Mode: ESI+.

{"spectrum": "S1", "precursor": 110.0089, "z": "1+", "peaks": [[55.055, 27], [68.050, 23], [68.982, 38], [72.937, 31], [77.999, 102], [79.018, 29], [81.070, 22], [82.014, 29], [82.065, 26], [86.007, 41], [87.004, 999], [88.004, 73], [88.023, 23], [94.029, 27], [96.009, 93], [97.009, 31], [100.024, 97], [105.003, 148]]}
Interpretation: Reads as magnesium adduct ion (MgC3H4NO2+). Observed at 2.2 min.

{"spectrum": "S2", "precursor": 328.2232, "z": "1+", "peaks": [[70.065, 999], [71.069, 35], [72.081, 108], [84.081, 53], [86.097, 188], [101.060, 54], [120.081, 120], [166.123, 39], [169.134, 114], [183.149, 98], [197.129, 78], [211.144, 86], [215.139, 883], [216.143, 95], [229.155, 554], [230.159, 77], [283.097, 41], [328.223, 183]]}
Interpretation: [M+H]+ of C16H29N3O4; a weak lead is Ile-Pro-Val, CCC(C)C(N)C(=O)N1CCCC1C(=O)NC(C(=O)O)C(C)C or something close to it. Observed at 2.2 min.
Chance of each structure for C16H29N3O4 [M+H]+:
  Diprotin B, CC(C)CC(NC(=O)C1CCCN1C(=O)C(N)C(C)C)C(=O)O (18%)
  CCC(C)C(NC(=O)C1CCCN1C(=O)C(N)C(C)C)C(=O)O (12%)
  Ile-Pro-Val, CCC(C)C(N)C(=O)N1CCCC1C(=O)NC(C(=O)O)C(C)C (11%)
  Leu-Pro-Val, CC(C)CC(N)C(=O)N1CCCC1C(=O)NC(C(=O)O)C(C)C (4%)
  none of these (55%)
Peak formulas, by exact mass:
  328.223 C16H30N3O4+ (precursor)
  229.155 C11H21N2O3+ (C5H9NO lost)
  215.139 C10H19N2O3+
  211.144 C11H19N2O2+
  197.129 C10H17N2O2+
  183.149 C10H19N2O+
  169.134 C9H17N2O+
  120.081 C8H10N+
  101.060 C5H9O2+
  86.097 C5H12N+
  84.081 C5H10N+
  72.081 C4H10N+
  70.065 C4H8N+

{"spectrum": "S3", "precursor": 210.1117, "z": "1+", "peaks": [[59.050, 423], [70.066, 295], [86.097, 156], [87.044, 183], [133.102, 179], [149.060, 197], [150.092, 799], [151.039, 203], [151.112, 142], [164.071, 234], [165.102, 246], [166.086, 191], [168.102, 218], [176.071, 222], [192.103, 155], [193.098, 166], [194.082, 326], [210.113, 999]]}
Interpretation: Best ion formula, uncertain: C11H16NO3+. This scan alone may not settle the call. Observed at 2.2 min.
Peak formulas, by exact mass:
  210.113 C11H16NO3+ (precursor)
  194.082 C10H12NO3+ (CH4 lost)
  192.103 C11H14NO2+ (H2O lost)
  176.071 C10H10NO2+ (CH6O lost)
  168.102 C9H14NO2+ (C2H2O lost)
  166.086 C9H12NO2+ (C2H4O lost)
  164.071 C9H10NO2+ (C2H6O lost)
  151.112 C10H15O+ (CHNO2 lost)
  151.039 C8H7O3+ (C3H9N lost)
  150.092 C9H12NO+ (C2H4O2 lost)
  149.060 C9H9O2+ (C2H7NO lost)
  133.102 C10H13+ (CH3NO3 lost)
  87.044 C4H7O2+
  86.097 C5H12N+
  70.066 C4H8N+
  59.050 C3H7O+

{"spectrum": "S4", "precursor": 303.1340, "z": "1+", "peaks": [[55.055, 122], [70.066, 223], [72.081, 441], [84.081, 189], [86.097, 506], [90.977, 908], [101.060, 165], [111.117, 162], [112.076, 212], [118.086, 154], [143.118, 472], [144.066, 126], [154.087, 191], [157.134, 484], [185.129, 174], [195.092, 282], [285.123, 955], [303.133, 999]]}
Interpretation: [M+H]+ of C16H18N2O4; best candidate, uncertain: Aspergillspin B, OCC(O)C(O)CC(O)c1nccc2c1[nH]c1ccccc12. Observed at 2.2 min.
Chance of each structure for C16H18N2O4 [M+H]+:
  Aspergillspin B, OCC(O)C(O)CC(O)c1nccc2c1[nH]c1ccccc12 (55%)
  none of these (45%)
Peak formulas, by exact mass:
  303.133 C16H19N2O4+ (precursor)
  285.123 C16H17N2O3+ (H2O lost)
  195.092 C13H11N2+
  154.087 C8H12NO2+
  144.066 C6H10NO3+
  118.086 C5H12NO2+
  112.076 C6H10NO+
  111.117 C8H15+
  101.060 C5H9O2+
  86.097 C5H12N+
  84.081 C5H10N+
  72.081 C4H10N+
  70.066 C4H8N+
  55.055 C4H7+

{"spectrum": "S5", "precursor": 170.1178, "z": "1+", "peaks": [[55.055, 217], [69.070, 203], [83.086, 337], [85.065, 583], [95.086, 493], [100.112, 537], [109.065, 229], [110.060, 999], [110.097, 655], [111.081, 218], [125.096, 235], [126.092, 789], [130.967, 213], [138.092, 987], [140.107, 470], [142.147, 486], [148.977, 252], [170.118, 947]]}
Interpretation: Likely formula C9H15NO2 ([M+H]+, ion C9H16NO2+). Observed at 2.2 min.
Peak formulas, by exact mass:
  170.118 C9H16NO2+ (precursor)
  140.107 C8H14NO+ (CH2O lost)
  138.092 C8H12NO+ (CH4O lost)
  126.092 C7H12NO+ (C2H4O lost)
  125.096 C8H13O+ (CH3NO lost)
  111.081 C7H11O+ (C2H5NO lost)
  110.097 C7H12N+ (C2H4O2 lost)
  110.060 C6H8NO+ (C3H8O lost)
  109.065 C7H9O+ (C2H7NO lost)
  100.112 C6H14N+ (C3H2O2 lost)
  95.086 C7H11+ (C2H5NO2 lost)
  85.065 C5H9O+ (C4H7NO lost)
  83.086 C6H11+ (C3H5NO2 lost)
  69.070 C5H9+
  55.055 C4H7+

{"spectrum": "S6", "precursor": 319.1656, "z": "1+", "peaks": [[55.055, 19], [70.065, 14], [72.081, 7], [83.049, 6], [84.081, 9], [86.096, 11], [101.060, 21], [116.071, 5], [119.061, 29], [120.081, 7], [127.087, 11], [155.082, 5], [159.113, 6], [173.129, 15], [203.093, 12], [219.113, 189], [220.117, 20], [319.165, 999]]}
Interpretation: Best ion formula, uncertain: C17H23N2O4+. Observed at 2.2 min.
Chance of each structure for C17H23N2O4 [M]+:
  O=C(O)CCCCn1c[n+](CCCCC(=O)O)c2ccccc21 (in silico) (15%)
  none of these (85%)
Peak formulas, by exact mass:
  319.165 C17H23N2O4+ (precursor)
  219.113 C12H15N2O2+
  173.129 C8H17N2O2+
  127.087 C6H11N2O+
  119.061 C7H7N2+
  101.060 C5H9O2+
  86.096 C5H12N+
  84.081 C5H10N+
  70.065 C4H8N+
  55.055 C4H7+

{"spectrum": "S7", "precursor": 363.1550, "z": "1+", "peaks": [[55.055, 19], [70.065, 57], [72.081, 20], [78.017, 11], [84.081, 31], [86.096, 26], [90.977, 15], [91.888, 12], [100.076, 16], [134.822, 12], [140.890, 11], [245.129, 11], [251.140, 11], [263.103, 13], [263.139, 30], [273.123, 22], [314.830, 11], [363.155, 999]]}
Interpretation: Low-mass fragments fit 100.076 C5H10NO+, 86.096 C5H12N+, 84.081 C5H10N+, 72.081 C4H10N+, 70.065 C4H8N+, 55.055 C4H7+. Ranked ion formulas (unconfirmed): C18H23N2O6+ 0.38. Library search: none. Observed at 2.2 min.

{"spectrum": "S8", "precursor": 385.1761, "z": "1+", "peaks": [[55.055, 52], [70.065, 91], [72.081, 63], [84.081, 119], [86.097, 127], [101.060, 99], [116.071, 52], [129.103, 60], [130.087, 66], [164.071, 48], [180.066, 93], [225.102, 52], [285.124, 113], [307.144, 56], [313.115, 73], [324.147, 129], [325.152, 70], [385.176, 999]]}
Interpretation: Likely formula C21H24N2O5 ([M+H]+, ion C21H25N2O5+). Observed at 2.2 min.
Chance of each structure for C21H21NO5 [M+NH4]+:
  (4-oxo-3-phenoxychromen-7-yl) 2-amino-3-methylpentanoate, CCC(C)C(N)C(=O)Oc1ccc2c(=O)c(Oc3ccccc3)coc2c1 (15%)
  none of these (85%)
Peak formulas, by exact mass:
  385.176 C21H25N2O5+ (precursor)
  324.147 C19H20N2O3+•
  307.144 C19H19N2O2+ (C2H6O3 lost)
  285.124 C16H17N2O3+
  225.102 C14H13N2O+
  180.066 C9H10NO3+
  164.071 C9H10NO2+
  130.087 C6H12NO2+
  129.103 C6H13N2O+
  116.071 C5H10NO2+
  101.060 C5H9O2+
  86.097 C5H12N+
  84.081 C5H10N+
  72.081 C4H10N+
  70.065 C4H8N+
  55.055 C4H7+

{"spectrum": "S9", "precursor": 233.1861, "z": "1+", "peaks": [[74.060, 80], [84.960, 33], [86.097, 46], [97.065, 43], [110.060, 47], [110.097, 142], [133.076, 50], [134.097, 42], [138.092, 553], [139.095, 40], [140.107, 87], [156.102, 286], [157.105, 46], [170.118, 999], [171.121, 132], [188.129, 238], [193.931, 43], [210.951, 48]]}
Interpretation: Likely formula C11H21NO3 ([M+NH4]+, ion C11H25N2O3+). Observed at 2.3 min.
Peak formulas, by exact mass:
  188.129 C9H18NO3+ (C2H7N lost)
  170.118 C9H16NO2+ (C2H9NO lost)
  156.102 C8H14NO2+ (C3H11NO lost)
  140.107 C8H14NO+ (C3H11NO2 lost)
  138.092 C8H12NO+ (C3H13NO2 lost)
  134.097 C9H12N+ (C2H13NO3 lost)
  110.097 C7H12N+
  110.060 C6H8NO+
  97.065 C6H9O+
  86.097 C5H12N+
  74.060 C3H8NO+

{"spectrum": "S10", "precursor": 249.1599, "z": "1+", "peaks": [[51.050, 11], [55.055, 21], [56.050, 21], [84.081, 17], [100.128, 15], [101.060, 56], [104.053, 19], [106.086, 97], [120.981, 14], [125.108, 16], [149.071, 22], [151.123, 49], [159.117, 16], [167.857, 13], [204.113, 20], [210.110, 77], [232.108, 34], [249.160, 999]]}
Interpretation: Best ion formula, uncertain: C14H21N2O2+. Observed at 2.3 min.
Peak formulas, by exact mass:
  249.160 C14H21N2O2+ (precursor)
  159.117 C12H15+ (C2H6N2O2 lost)
  151.123 C9H15N2+ (C5H6O2 lost)
  149.071 C8H9N2O+
  125.108 C7H13N2+
  106.086 C4H12NO2+
  101.060 C5H9O2+
  84.081 C5H10N+
  56.050 C3H6N+
  55.055 C4H7+

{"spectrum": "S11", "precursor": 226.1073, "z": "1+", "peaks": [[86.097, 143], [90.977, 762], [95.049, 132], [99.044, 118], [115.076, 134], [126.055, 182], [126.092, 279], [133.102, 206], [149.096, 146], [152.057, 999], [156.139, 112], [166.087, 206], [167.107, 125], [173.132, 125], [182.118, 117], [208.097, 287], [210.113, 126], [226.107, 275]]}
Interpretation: Best ion formula, uncertain: C11H16NO4+. Observed at 2.3 min.

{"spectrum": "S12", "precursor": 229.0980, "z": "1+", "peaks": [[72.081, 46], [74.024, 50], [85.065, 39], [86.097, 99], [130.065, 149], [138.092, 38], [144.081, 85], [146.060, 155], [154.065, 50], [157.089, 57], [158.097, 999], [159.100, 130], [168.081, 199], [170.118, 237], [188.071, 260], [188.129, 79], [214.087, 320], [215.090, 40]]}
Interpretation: The ion is C13H13N2O2+. This scan alone may not settle the call. Observed at 2.3 min.
Chance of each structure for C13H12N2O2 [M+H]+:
  CC1=NC(C(=O)O)Cc2c1[nH]c1ccccc21 (45%)
  none of these (55%)
Peak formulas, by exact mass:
  188.071 C11H10NO2+ (C2H3N lost)
  168.081 C12H10N+ (CH3NO2 lost)
  158.097 C11H12N+ (C2HNO2 lost)
  154.065 C11H8N+ (C2H5NO2 lost)
  146.060 C9H8NO+ (C4H5NO lost)
  144.081 C10H10N+ (C3H3NO2 lost)
  130.065 C9H8N+ (C4H5NO2 lost)
  74.024 C2H4NO2+

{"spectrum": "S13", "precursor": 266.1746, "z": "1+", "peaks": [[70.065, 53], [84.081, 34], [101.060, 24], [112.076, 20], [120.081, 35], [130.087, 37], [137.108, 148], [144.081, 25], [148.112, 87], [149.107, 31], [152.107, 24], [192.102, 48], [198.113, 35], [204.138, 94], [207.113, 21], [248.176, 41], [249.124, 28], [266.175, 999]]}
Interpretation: Likely formula C15H23NO3 ([M+H]+, ion C15H24NO3+). This scan alone may not settle the call. Observed at 2.3 min.
Chance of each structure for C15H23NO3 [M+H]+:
  oxprenolol, C=CCOc1ccccc1OCC(O)CNC(C)C (13%)
  none of these (87%)
Peak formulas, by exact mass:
  266.175 C15H24NO3+ (precursor)
  204.138 C13H18NO+ (C2H6O2 lost)
  198.113 C10H16NO3+ (C5H8 lost)
  192.102 C11H14NO2+ (C4H10O lost)
  152.107 C9H14NO+
  148.112 C10H14N+
  144.081 C10H10N+
  130.087 C6H12NO2+
  120.081 C8H10N+
  112.076 C6H10NO+
  101.060 C5H9O2+
  84.081 C5H10N+
  70.065 C4H8N+

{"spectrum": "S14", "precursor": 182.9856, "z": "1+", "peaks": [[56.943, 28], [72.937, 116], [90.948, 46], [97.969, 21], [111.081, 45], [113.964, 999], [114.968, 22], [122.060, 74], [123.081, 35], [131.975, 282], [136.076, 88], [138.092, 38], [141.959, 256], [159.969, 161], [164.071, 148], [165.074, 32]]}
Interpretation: Reads as inorganic or metal-containing ion. Observed at 2.3 min.

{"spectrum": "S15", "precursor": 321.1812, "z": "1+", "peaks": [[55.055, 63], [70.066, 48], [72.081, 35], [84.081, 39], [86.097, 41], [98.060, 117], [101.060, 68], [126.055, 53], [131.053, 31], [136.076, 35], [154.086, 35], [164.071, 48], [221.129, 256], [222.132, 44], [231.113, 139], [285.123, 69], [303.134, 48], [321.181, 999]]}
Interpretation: Low-mass fragments fit 154.086 C8H12NO2+, 136.076 C8H10NO+, 126.055 C6H8NO2+, 101.060 C5H9O2+, 98.060 C5H8NO+, 86.097 C5H12N+, 84.081 C5H10N+, 72.081 C4H10N+, 70.066 C4H8N+, 55.055 C4H7+. Ranked ion formulas (unconfirmed): C17H25N2O4+ 0.39. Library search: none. Observed at 2.3 min.

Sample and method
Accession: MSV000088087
